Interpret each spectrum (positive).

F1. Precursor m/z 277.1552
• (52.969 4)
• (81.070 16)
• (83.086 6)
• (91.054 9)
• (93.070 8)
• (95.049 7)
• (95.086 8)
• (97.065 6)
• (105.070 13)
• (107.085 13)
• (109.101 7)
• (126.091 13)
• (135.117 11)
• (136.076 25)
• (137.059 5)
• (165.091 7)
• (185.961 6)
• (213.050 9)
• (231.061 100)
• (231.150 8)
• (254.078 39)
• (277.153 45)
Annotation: Best ion formula, uncertain: C15H21N2O3+. This scan alone may not settle the call. Much of the strong signal is not assigned to this ion. Retention time: 219 s.

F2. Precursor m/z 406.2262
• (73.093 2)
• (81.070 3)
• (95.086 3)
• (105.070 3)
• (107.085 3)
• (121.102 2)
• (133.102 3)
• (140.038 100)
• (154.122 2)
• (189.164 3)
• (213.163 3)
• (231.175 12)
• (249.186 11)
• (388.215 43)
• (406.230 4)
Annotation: Best ion formula, uncertain: C19H36NO6S+. Retention time: 228 s.
Peaks:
- m/z 406.230 C19H36NO6S+ precursor
- m/z 388.215 C19H34NO5S+ loss of H2O
- m/z 249.186 C16H25O2+
- m/z 231.175 C16H23O+
- m/z 140.038 C3H10NO3S+

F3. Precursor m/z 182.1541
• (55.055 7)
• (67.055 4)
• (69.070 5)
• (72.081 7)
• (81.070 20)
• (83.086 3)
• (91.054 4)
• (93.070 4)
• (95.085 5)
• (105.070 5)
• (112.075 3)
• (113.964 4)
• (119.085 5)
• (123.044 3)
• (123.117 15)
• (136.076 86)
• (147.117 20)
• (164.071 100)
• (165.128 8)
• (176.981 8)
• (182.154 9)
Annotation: Best ion formula, uncertain: C11H20NO+. Much of the strong signal is not assigned to this ion. Retention time: 201 s.

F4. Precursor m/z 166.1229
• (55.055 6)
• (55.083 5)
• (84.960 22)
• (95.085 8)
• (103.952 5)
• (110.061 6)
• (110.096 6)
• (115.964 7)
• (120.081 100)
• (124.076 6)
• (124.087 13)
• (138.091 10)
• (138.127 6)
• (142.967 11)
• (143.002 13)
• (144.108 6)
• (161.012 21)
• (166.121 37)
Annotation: Best ion formula, uncertain: C10H16NO+. Retention time: 205 s.
Peaks:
- m/z 166.121 C10H16NO+ precursor
- m/z 138.127 C9H16N+ loss of CO
- m/z 138.091 C8H12NO+ loss of C2H4
- m/z 124.076 C7H10NO+ loss of C3H6
- m/z 120.081 C8H10N+ loss of C2H6O
- m/z 110.096 C7H12N+ loss of C3H4O
- m/z 110.061 C6H8NO+ loss of C4H8
- m/z 95.085 C7H11+ loss of C3H5NO
- m/z 55.055 C4H7+

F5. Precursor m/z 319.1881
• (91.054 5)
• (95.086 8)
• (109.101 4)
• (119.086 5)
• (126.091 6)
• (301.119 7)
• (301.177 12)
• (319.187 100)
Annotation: Best ion formula, uncertain: C17H28NaO4+. This ion alone may not settle the call. Retention time: 235 s.
Peaks:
- m/z 319.187 C17H28NaO4+ precursor
- m/z 301.177 C17H26NaO3+ loss of H2O
- m/z 119.086 C9H11+
- m/z 109.101 C8H13+
- m/z 95.086 C7H11+
- m/z 91.054 C7H7+

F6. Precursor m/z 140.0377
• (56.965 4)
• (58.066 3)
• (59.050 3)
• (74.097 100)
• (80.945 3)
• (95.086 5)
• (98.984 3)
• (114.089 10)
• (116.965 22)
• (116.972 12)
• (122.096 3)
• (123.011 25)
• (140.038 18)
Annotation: Best ion formula, uncertain: C3H10NO3S+. Retention time: 216 s.

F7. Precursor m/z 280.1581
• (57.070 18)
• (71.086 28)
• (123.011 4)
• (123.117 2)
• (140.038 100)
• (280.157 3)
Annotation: Likely formula C12H25NO4S ([M+H]+, ion C12H26NO4S+). Retention time: 215 s.
Ranked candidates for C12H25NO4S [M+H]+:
- 2-[methyl(nonanoyl)amino]ethanesulfonic acid, CCCCCCCCC(=O)N(C)CCS(=O)(=O)O (25%)
- 3-(nonanoylamino)propane-1-sulfonic acid, CCCCCCCCC(=O)NCCCS(=O)(=O)O (8%)
- not listed (67%)
Peaks:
- m/z 280.157 C12H26NO4S+ precursor
- m/z 140.038 C3H10NO3S+
- m/z 123.011 C3H7O3S+
- m/z 71.086 C5H11+
- m/z 57.070 C4H9+

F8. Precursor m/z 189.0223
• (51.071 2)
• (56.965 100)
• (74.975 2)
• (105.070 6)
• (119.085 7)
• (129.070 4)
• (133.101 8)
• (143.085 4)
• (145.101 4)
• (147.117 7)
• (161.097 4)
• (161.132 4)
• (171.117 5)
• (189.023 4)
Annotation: No confident formula. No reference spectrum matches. Retention time: 224 s.

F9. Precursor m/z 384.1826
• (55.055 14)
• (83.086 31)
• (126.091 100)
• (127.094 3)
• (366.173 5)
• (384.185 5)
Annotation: Small ions: 126.091 C7H12NO+, 83.086 C6H11+, 55.055 C4H7+. Candidate ion formulas, none certain: C22H27ClN3O+, score 0.15. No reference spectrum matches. Retention time: 220 s.

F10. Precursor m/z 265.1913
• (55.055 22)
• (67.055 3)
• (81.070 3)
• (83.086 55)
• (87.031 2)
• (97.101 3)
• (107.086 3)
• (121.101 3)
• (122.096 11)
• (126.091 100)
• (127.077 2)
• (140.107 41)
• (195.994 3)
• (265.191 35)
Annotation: Best ion formula, uncertain: C15H25N2O2+. This ion alone may not settle the call. Retention time: 228 s.
Peaks:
- m/z 265.191 C15H25N2O2+ precursor
- m/z 140.107 C8H14NO+
- m/z 126.091 C7H12NO+
- m/z 122.096 C8H12N+
- m/z 83.086 C6H11+
- m/z 55.055 C4H7+

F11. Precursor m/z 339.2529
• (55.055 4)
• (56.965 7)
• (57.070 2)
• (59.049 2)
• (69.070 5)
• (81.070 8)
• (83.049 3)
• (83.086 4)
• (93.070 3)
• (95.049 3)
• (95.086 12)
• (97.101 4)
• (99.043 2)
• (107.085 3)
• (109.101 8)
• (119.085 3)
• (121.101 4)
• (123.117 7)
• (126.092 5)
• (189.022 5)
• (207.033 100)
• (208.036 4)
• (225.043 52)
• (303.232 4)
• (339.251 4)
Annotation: Best ion formula, uncertain: C20H35O4+. Much of the strong signal is not assigned to this ion. Retention time: 223 s.

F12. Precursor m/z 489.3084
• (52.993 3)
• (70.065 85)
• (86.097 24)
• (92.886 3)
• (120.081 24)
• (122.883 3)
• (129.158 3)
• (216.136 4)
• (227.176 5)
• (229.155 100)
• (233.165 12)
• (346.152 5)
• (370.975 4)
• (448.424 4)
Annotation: Likely formula C26H40N4O5 ([M+H]+, ion C26H41N4O5+). Likely class: Polypeptides. Retention time: 219 s.
Peaks:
- m/z 233.165 C14H21N2O+
- m/z 229.155 C11H21N2O3+
- m/z 227.176 C12H23N2O2+
- m/z 120.081 C8H10N+
- m/z 86.097 C5H12N+
- m/z 70.065 C4H8N+

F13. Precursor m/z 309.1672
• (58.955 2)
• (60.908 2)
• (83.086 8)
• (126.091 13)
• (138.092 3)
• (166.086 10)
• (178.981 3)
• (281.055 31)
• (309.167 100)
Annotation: Best ion formula, uncertain: C15H26NaO5+. This scan alone may not settle the call. Retention time: 232 s.

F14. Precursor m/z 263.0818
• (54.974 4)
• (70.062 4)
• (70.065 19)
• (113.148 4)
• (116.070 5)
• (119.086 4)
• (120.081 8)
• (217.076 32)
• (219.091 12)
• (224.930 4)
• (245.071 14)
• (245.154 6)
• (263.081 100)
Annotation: Likely formula C16H10N2O2 ([M+H]+, ion C16H11N2O2+). Retention time: 203 s.

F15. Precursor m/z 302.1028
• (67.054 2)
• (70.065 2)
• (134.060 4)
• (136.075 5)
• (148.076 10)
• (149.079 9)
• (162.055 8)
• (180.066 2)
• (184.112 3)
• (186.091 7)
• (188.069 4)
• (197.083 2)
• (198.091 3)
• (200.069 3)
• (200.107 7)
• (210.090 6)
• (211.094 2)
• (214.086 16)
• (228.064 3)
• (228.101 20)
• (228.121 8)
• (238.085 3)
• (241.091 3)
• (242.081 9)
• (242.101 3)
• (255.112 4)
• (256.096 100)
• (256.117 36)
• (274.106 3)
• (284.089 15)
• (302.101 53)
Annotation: Best ion formula, uncertain: C16H16NO5+. Retention time: 211 s.

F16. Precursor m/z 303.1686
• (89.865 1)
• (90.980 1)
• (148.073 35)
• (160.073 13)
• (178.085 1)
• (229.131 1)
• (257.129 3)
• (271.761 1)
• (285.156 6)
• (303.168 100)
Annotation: Best ion formula, uncertain: C13H19N8O+. This scan alone may not settle the call. Retention time: 206 s.

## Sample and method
Source given for the study: environmental samples
Mass spectrometer: Q Exactive
Method: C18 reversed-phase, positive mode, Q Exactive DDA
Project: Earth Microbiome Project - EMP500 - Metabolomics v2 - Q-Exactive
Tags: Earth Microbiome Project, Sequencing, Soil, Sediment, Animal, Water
